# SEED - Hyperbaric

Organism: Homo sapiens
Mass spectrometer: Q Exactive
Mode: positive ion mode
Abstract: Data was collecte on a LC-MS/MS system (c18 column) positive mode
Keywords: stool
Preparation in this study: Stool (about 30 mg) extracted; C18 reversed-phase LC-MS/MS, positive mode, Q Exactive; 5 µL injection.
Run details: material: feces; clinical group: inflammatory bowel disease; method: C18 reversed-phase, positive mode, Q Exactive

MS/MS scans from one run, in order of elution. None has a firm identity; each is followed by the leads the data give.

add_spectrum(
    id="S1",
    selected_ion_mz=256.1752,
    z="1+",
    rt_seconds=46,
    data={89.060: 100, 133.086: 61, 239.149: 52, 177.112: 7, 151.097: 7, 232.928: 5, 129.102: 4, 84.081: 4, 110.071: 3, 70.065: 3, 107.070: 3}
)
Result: Likely pentaethylene glycol, OCCOCCOCCOCCOCCO (C10H22O6, [M+NH4]+). Class: Organooxygen compounds.
Peak assignments: 239.149: C10H23O6+ loss of NH3 | 177.112: C8H17O4+ (piece *CCOCCOCCOCCO) | 151.097: C6H15O4+ (piece *OCCOCCOCCO) | 133.086: C6H13O3+ (piece *CCOCCOCCO) | 89.060: C4H9O2+ (piece *CCOCCO)
Possible structures for C10H22O6 [M+NH4]+ (probability): pentaethylene glycol, OCCOCCOCCOCCOCCO 0.77 | other 0.23

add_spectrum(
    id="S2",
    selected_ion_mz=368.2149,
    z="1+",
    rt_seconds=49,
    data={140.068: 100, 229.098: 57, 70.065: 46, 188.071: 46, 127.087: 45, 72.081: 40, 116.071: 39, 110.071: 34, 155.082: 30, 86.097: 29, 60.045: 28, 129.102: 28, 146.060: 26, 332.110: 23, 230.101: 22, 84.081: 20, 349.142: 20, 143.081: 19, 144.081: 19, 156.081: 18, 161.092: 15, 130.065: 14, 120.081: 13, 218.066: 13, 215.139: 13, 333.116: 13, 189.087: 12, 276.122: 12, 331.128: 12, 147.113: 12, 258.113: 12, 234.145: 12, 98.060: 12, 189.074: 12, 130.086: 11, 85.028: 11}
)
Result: Small ions: 161.092 C6H13N2O3+, 156.081 C11H10N+, 155.082 C7H11N2O2+, 147.113 C6H15N2O2+, 144.081 C10H10N+, 143.081 C6H11N2O2+, 130.086 C6H12NO2+, 130.065 C9H8N+, 129.102 C6H13N2O+, 127.087 C6H11N2O+, 120.081 C8H10N+, 116.071 C5H10NO2+, 110.071 C5H8N3+, 98.060 C5H8NO+, 86.097 C5H12N+, 85.028 C4H5O2+, 84.081 C5H10N+, 72.081 C4H10N+, 70.065 C4H8N+, 60.045 C2H6NO+. Often a marker: 110.071 (histidine immonium), 86.097 (leucine or isoleucine immonium), 84.081 (lysine or pipecolate immonium); isomers are possible.

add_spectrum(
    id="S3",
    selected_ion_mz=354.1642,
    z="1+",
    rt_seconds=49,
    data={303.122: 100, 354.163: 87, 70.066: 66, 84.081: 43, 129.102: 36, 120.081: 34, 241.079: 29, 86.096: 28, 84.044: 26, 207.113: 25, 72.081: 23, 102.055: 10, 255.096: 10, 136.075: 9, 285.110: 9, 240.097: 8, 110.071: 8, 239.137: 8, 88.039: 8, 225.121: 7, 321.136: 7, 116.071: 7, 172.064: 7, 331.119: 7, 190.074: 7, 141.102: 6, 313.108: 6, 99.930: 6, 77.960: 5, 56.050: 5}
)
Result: Best ion formula, uncertain: C14H25N3NaO6+. This ion alone may not settle the call.
Peak assignments: 354.163: C14H25N3NaO6+ (precursor) | 255.096: C9H16N2NaO5+ loss of C5H9NO | 241.079: C8H14N2NaO5+ loss of C6H11NO | 239.137: C10H20N2NaO3+ loss of C4H5NO3 | 225.121: C9H18N2NaO3+ loss of C5H7NO3 | 207.113: C11H15N2O2+ loss of C3H10NNaO4 | 141.102: C7H13N2O+ | 136.075: C8H10NO+ | 129.102: C6H13N2O+ | 120.081: C8H10N+ | 116.071: C5H10NO2+ | 110.071: C5H8N3+ | 102.055: C4H8NO2+ | 88.039: C3H6NO2+ | 86.096: C5H12N+ | 84.081: C5H10N+ | 84.044: C4H6NO+ | 72.081: C4H10N+ | 70.066: C4H8N+ | 56.050: C3H6N+

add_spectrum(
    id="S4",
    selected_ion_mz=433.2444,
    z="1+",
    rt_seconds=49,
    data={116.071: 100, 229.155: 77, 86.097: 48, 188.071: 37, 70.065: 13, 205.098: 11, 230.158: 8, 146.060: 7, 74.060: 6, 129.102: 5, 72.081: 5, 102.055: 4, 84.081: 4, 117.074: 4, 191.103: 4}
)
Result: Best ion formula, uncertain: C22H33N4O5+. This spectrum alone may not be enough to confirm it.
Peak assignments: 229.155: C11H21N2O3+ | 205.098: C11H13N2O2+ | 188.071: C11H10NO2+ | 146.060: C9H8NO+ | 129.102: C6H13N2O+ | 116.071: C5H10NO2+ | 102.055: C4H8NO2+ | 86.097: C5H12N+ | 74.060: C3H8NO+ | 72.081: C4H10N+ | 70.065: C4H8N+

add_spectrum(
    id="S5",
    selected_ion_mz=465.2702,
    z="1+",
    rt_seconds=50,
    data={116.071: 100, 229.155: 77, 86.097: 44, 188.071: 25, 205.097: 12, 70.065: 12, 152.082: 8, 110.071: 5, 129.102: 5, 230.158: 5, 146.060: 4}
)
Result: Formula candidates: C23H37N4O6+ (92% of fragment height). Small ions: 152.082 C7H10N3O+, 129.102 C6H13N2O+, 116.071 C5H10NO2+, 110.071 C5H8N3+, 86.097 C5H12N+, 70.065 C4H8N+. Often a marker: 86.097 (leucine or isoleucine immonium); isomers are possible.

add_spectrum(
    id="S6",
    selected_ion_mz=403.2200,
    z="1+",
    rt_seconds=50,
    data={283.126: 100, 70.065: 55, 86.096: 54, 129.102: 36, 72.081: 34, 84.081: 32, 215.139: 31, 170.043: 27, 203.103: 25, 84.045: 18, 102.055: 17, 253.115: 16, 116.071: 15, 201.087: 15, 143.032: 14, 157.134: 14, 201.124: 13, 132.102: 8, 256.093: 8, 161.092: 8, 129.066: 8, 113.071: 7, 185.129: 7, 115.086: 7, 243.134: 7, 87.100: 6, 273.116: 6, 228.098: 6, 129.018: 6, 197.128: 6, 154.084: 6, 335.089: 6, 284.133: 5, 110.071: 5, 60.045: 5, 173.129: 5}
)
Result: Formula candidates: C20H32N2NaO5+ (97% of fragment height). Small ions: 161.092 C6H13N2O3+, 157.134 C8H17N2O+, 129.102 C6H13N2O+, 129.066 C5H9N2O2+, 116.071 C5H10NO2+, 115.086 C5H11N2O+, 113.071 C5H9N2O+, 102.055 C4H8NO2+, 86.096 C5H12N+, 84.081 C5H10N+, 84.045 C4H6NO+, 72.081 C4H10N+, 70.065 C4H8N+. Often a marker: 86.096 (leucine or isoleucine immonium), 84.081 (lysine or pipecolate immonium), 84.045 (glutamate or glutamine fragment); isomers are possible.

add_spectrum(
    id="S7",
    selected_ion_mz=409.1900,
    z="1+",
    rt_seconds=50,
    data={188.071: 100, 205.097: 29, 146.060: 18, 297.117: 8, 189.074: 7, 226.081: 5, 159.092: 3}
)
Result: Formula candidates: C19H29N4O4S+ (98% of fragment height).

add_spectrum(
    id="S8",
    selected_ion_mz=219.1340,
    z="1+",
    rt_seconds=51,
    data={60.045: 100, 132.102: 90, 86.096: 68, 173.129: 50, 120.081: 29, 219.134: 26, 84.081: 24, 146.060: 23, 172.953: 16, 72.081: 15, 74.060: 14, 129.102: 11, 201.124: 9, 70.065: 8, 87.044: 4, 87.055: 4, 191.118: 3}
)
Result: C9H19N2O4+; most likely C9H18N2O4 as [M+H]+. No structure assigned. Class: Carboxylic acids and derivatives.
Peak assignments: 219.134: C9H19N2O4+ (precursor) | 201.124: C9H17N2O3+ loss of H2O | 173.129: C8H17N2O2+ loss of CH2O2 | 132.102: C6H14NO2+ loss of C3H5NO2 | 129.102: C6H13N2O+ loss of C3H6O3 | 120.081: C8H10N+ loss of CH9NO4 | 87.055: C3H7N2O+ loss of C6H12O3 | 87.044: C4H7O2+ loss of C5H12N2O2 | 86.096: C5H12N+ loss of C4H7NO4 | 84.081: C5H10N+ loss of C4H9NO4 | 74.060: C3H8NO+ loss of C6H11NO3 | 72.081: C4H10N+ loss of C5H9NO4 | 70.065: C4H8N+ loss of C5H11NO4 | 60.045: C2H6NO+ loss of C7H13NO3
Possible structures for C9H18N2O4 [M+H]+ (probability): Serylleucine, CC(C)CC(NC(=O)C(N)CO)C(=O)O 0.30 | Ser-Ile, CCC(C)C(NC(=O)C(N)CO)C(=O)O 0.13 | other 0.57

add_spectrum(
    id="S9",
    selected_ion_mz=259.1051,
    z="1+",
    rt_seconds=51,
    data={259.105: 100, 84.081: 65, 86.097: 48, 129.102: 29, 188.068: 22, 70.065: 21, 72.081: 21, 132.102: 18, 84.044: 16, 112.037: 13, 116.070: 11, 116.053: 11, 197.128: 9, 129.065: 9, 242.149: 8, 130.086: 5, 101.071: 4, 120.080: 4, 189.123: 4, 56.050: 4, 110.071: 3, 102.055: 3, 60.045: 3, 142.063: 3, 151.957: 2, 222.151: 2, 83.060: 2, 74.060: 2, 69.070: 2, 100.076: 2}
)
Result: Best ion formula, uncertain: C12H16N2NaO3+. This ion alone may not settle the call.
Peak assignments: 259.105: C12H16N2NaO3+ (precursor) | 188.068: C9H11NNaO2+ loss of C3H5NO | 142.063: C8H9NNa+ loss of C4H7NO3 | 132.102: C6H14NO2+ loss of C6H2NNaO | 130.086: C6H12NO2+ loss of C6H4NNaO | 129.102: C6H13N2O+ loss of C6H3NaO2 | 129.065: C5H9N2O2+ loss of C7H7NaO | 120.080: C8H10N+ loss of C4H6NNaO3 | 116.070: C5H10NO2+ loss of C7H6NNaO | 112.037: C3H7NNaO2+ loss of C9H9NO | 102.055: C4H8NO2+ loss of C8H8NNaO | 101.071: C4H9N2O+ loss of C8H7NaO2 | 86.097: C5H12N+ loss of C7H4NNaO3 | 84.081: C5H10N+ loss of C7H6NNaO3 | 84.044: C4H6NO+ loss of C8H10NNaO2 | 72.081: C4H10N+ loss of C8H6NNaO3 | 70.065: C4H8N+ loss of C8H8NNaO3 | 60.045: C2H6NO+ loss of C10H10NNaO2 | 56.050: C3H6N+

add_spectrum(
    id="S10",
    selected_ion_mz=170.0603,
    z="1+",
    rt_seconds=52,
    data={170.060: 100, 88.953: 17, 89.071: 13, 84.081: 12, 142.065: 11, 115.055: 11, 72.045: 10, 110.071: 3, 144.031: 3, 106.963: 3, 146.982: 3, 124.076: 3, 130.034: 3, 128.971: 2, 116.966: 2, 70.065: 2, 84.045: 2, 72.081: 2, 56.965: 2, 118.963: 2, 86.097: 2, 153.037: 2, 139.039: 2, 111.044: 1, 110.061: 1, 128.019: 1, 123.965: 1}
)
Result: The ion is C11H8NO+.

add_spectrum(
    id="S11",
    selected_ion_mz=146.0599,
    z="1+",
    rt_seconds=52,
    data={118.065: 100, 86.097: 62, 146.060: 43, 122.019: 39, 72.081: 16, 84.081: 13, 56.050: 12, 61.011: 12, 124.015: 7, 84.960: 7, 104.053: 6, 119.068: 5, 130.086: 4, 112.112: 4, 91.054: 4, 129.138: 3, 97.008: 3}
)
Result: The ion is C9H8NO+.

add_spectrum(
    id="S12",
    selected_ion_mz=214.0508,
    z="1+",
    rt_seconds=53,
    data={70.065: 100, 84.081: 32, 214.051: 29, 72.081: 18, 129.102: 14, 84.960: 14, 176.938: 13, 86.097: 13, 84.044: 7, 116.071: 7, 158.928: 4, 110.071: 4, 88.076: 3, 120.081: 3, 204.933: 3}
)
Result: Best ion formula, uncertain: C7H13NNaO3S+. Class: Carboxylic acids and derivatives.
Peak assignments: 214.051: C7H13NNaO3S+ (precursor) | 116.071: C5H10NO2+ loss of C2H3NaOS | 86.097: C5H12N+ loss of C2HNaO3S | 84.081: C5H10N+ loss of C2H3NaO3S | 84.044: C4H6NO+ loss of C3H7NaO2S | 72.081: C4H10N+ loss of C3H3NaO3S | 70.065: C4H8N+ loss of C3H5NaO3S
Possible structures for C7H13NO3S [M+Na]+ (probability): N-acetyl-dl-methionine, CSCCC(NC(C)=O)C(=O)O 0.21 | other 0.79

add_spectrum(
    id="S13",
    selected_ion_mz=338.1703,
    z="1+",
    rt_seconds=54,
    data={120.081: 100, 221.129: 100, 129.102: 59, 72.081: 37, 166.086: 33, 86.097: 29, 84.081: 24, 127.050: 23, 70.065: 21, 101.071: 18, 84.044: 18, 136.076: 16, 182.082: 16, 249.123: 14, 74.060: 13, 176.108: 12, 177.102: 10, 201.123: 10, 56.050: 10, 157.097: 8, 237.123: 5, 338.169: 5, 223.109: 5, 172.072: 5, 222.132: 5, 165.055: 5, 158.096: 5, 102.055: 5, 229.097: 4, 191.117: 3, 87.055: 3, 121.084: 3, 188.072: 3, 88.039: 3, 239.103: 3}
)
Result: Tentatively Ala-Thr-Phe, CC(N)C(=O)NC(C(=O)NC(Cc1ccccc1)C(=O)O)C(C)O or a related isomer (C16H23N3O5, [M+H]+).
Peak assignments: 338.169: C16H24N3O5+ (precursor) | 249.123: C13H17N2O3+ loss of C3H7NO2 | 237.123: C12H17N2O3+ loss of C4H7NO2 | 223.109: C11H15N2O3+ loss of C5H9NO2 | 221.129: C12H17N2O2+ loss of C4H7NO3 | 201.123: C9H17N2O3+ loss of C7H7NO2 | 182.082: C9H12NO3+ loss of C7H12N2O2 | 177.102: C10H13N2O+ loss of C6H11NO4 | 176.108: C11H14NO+ loss of C5H10N2O4 | 172.072: C6H10N3O3+ loss of C10H14O2 | 166.086: C9H12NO2+ loss of C7H12N2O3 | 165.055: C9H9O3+ loss of C7H15N3O2 | 158.096: C11H12N+ loss of C5H12N2O5 | 157.097: C7H13N2O2+ loss of C9H11NO3 | 136.076: C8H10NO+ | 129.102: C6H13N2O+ | 127.050: C5H7N2O2+ | 120.081: C8H10N+ | 102.055: C4H8NO2+ | 101.071: C4H9N2O+ | 86.097: C5H12N+ | 84.081: C5H10N+ | 84.044: C4H6NO+ | 74.060: C3H8NO+ | 72.081: C4H10N+ | 70.065: C4H8N+ | 56.050: C3H6N+

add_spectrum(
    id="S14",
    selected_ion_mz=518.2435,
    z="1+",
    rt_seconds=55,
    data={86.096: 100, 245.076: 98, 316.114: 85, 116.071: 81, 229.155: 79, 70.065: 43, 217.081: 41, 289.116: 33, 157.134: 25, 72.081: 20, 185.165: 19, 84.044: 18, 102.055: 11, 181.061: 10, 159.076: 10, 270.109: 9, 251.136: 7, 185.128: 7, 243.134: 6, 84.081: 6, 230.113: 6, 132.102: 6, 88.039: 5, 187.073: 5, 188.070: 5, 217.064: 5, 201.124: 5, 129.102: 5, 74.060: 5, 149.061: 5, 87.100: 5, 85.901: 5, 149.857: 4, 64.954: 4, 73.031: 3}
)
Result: Small ions: 159.076 C6H11N2O3+, 157.134 C8H17N2O+, 132.102 C6H14NO2+, 116.071 C5H10NO2+, 102.055 C4H8NO2+, 88.039 C3H6NO2+, 86.096 C5H12N+, 84.081 C5H10N+, 84.044 C4H6NO+, 74.060 C3H8NO+, 72.081 C4H10N+, 70.065 C4H8N+. Often a marker: 86.096 (leucine or isoleucine immonium), 84.044 (glutamate or glutamine fragment), 70.065 (proline immonium); isomers are possible.

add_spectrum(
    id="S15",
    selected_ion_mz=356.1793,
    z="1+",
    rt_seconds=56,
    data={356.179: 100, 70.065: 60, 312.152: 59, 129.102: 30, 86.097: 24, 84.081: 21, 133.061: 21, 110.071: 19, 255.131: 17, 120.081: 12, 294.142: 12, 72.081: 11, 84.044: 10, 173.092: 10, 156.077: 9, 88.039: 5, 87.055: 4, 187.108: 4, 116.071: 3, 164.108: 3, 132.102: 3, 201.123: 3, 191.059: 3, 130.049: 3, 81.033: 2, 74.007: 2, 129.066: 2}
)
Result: C14H27N3NaO6+; most likely C14H27N3O6 as [M+Na]+. No structure assigned.
Peak assignments: 356.179: C14H27N3NaO6+ (precursor) | 312.152: C12H23N3NaO5+ loss of C2H4O | 294.142: C12H21N3NaO4+ loss of C2H6O2 | 255.131: C10H20N2NaO4+ loss of C4H7NO2 | 201.123: C9H17N2O3+ loss of C5H10NNaO3 | 173.092: C7H13N2O3+ loss of C7H14NNaO3 | 164.108: C10H14NO+ loss of C4H13N2NaO5 | 156.077: C6H10N3O2+ | 133.061: C4H9N2O3+ | 132.102: C6H14NO2+ | 129.102: C6H13N2O+ | 120.081: C8H10N+ | 116.071: C5H10NO2+ | 110.071: C5H8N3+ | 88.039: C3H6NO2+ | 87.055: C3H7N2O+ | 86.097: C5H12N+ | 84.081: C5H10N+ | 84.044: C4H6NO+ | 81.033: C5H5O+ | 72.081: C4H10N+ | 70.065: C4H8N+

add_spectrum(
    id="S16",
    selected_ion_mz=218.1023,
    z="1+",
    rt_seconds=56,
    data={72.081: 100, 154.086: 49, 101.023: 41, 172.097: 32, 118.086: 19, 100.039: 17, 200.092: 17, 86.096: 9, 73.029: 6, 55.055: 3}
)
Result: Likely 2-(3-carboxypropanoylamino)-3-methylbutanoic acid, CC(C)C(NC(=O)CCC(=O)O)C(=O)O (C9H15NO5, [M+H]+). Class: Carboxylic acids and derivatives.
Peak assignments: 200.092: C9H14NO4+ loss of H2O | 172.097: C8H14NO3+ loss of CH2O2 | 154.086: C8H12NO2+ loss of CH2O2 + H2O | 118.086: C5H12NO2+ (piece *NC(C(=O)O)C(C)C) | 101.023: C4H5O3+ (piece *C(=O)CCC(=O)O) | 100.039: C4H6NO2+ loss of C5H10O3 | 86.096: C5H12N+ loss of C4H4O5 | 73.029: C3H5O2+ loss of C6H11NO3 | 72.081: C4H10N+ valine immonium
Possible structures for C9H15NO5 [M+H]+ (probability): 2-(3-carboxypropanoylamino)-3-methylbutanoic acid, CC(C)C(NC(=O)CCC(=O)O)C(=O)O 0.73 | other 0.27
